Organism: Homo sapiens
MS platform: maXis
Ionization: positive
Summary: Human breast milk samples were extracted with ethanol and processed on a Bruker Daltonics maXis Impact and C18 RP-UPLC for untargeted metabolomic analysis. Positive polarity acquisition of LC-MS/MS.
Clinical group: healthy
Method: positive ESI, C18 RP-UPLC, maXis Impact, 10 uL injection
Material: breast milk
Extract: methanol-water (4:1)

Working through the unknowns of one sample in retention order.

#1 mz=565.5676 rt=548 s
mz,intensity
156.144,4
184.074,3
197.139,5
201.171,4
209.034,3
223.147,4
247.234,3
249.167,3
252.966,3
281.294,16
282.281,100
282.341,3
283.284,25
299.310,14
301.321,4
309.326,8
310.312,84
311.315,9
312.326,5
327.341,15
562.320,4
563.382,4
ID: The ion is C36H73N2O2+. A better scan would help confirm this.

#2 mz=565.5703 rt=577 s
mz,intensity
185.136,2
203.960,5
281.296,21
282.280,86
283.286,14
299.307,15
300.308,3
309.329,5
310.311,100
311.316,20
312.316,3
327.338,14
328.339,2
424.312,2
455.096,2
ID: Likely N-[2-(hexadecanoylamino)ethyl]octadecanamide, CCCCCCCCCCCCCCCCCC(=O)NCCNC(=O)CCCCCCCCCCCCCCC or a close isomer (C36H72N2O2, [M+H]+). Class: Fatty Acyls. Estimated probability 0.73.
Peaks: 281.296: C18H37N2+; 282.280: C18H36NO+; 299.307: C18H39N2O+; 310.311: C20H40NO+; 327.338: C20H43N2O+
Candidates for C36H72N2O2 [M+H]+, with the chance of each: N-[2-(hexadecanoylamino)ethyl]octadecanamide, CCCCCCCCCCCCCCCCCC(=O)NCCNC(=O)CCCCCCCCCCCCCCC 0.73; not listed 0.27

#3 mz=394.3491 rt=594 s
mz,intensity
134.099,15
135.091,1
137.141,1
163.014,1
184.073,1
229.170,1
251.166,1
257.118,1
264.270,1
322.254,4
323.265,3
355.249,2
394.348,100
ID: The ion is C28H44N+. A better scan would help confirm this.

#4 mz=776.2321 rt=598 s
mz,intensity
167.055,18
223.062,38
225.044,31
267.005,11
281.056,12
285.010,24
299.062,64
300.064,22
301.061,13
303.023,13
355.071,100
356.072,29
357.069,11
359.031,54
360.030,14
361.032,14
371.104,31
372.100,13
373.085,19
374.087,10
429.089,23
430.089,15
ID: Likely siloxane background ion. Estimated probability 0.95.

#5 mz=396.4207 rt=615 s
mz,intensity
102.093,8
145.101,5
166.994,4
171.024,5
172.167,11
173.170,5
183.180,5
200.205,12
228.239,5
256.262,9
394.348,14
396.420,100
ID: Tentative composition C26H54NO+.

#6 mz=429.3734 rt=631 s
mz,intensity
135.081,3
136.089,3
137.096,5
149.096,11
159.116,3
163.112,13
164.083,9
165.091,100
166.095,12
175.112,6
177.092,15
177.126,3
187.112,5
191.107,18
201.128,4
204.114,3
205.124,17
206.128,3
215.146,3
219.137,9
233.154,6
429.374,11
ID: Ion C29H49O2+, likely [M+H]+ of C29H48O2; structure open. Class: Prenol lipids. Estimated probability 0.74.
Peaks: 137.096: C9H13O+; 149.096: C10H13O+; 163.112: C11H15O+; 165.091: C10H13O2+; 175.112: C12H15O+; 187.112: C13H15O+; 191.107: C12H15O2+; 219.137: C14H19O2+; 233.154: C15H21O2+ (C14H28 lost); 429.374: C29H49O2+ (precursor)
Candidates for C29H48O2 [M+H]+, with the chance of each: C=C(C)CCCC(C)CCCC(C)CCCC1(C)CCc2c(C)c(O)c(C)c(C)c2O1 0.30; C=C(C)C(CCC(C)CCCC(C)C)CCC1(C)CCc2c(C)c(O)c(C)c(C)c2O1 0.03; not listed 0.67

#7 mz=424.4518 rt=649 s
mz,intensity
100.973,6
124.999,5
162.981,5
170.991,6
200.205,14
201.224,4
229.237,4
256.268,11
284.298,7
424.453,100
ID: The ion is C28H58NO+. A better scan would help confirm this.

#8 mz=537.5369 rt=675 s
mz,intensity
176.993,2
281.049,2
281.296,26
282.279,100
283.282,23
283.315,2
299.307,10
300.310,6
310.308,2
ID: [M+H]+ of C34H68N2O2; a weak lead is N-[2-(hexadecanoylamino)ethyl]hexadecanamide, CCCCCCCCCCCCCCCC(=O)NCCNC(=O)CCCCCCCCCCCCCCC or something close to it. Class: Fatty Acyls. Estimated probability 0.68.
Peaks: 281.296: C18H37N2+; 282.279: C18H36NO+; 299.307: C18H39N2O+
Candidates for C34H68N2O2 [M+H]+, with the chance of each: N-[2-(hexadecanoylamino)ethyl]hexadecanamide, CCCCCCCCCCCCCCCC(=O)NCCNC(=O)CCCCCCCCCCCCCCC 0.68; not listed 0.32

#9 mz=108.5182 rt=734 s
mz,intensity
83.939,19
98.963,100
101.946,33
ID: Likely inorganic or metal-containing ion. Estimated probability 0.80.

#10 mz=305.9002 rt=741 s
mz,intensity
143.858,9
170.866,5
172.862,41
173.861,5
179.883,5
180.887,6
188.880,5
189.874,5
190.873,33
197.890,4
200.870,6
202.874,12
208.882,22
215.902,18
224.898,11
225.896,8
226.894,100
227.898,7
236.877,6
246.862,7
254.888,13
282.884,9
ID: Likely inorganic or metal-containing ion. Estimated probability 0.80.

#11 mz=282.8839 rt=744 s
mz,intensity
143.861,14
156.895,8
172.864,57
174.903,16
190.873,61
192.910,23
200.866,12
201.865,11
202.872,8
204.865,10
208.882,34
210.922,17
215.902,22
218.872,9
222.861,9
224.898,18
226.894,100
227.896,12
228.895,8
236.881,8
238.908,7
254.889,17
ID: Likely inorganic or metal-containing ion. Estimated probability 0.80.

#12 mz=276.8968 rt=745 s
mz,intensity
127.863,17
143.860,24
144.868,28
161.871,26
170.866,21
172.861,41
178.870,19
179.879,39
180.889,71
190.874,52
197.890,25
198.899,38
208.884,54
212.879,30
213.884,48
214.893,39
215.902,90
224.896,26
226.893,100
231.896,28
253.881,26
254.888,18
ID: Likely inorganic or metal-containing ion. Estimated probability 0.80.

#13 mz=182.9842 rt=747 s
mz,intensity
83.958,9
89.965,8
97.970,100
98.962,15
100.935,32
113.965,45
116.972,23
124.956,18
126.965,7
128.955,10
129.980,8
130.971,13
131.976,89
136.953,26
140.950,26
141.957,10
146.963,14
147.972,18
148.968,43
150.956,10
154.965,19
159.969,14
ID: Likely inorganic or metal-containing ion. Estimated probability 0.80.
